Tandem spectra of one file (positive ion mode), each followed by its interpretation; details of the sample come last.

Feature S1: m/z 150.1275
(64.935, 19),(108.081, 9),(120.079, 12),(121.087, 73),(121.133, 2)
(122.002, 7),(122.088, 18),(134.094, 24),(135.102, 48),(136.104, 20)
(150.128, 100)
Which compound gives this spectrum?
The ion is C10H16N+. A better scan would help confirm this. RT 22.2 min.

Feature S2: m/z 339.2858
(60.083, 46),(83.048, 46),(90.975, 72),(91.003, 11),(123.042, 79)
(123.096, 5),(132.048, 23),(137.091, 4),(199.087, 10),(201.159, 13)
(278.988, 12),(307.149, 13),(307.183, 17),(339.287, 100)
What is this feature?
Likely the lipid MG O-16:0 (C19H40O3, [M+Na]+). RT 22.2 min.

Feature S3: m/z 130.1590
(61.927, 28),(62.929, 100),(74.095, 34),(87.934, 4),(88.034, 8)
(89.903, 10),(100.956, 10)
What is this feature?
The ion is C8H20N+. Some main peaks are unassigned, so the spectrum may be mixed. RT 22.2 min.

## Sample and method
Species: Homo sapiens
Acquired on: 6540 Q-TOF LC/MS
Sample: time: 16 h; treatment: IL-12/IL-18 plus anti-CD3/CD28; material: MAIT cells (CD161+ TCR Va7.2+), intracellular extract
Study: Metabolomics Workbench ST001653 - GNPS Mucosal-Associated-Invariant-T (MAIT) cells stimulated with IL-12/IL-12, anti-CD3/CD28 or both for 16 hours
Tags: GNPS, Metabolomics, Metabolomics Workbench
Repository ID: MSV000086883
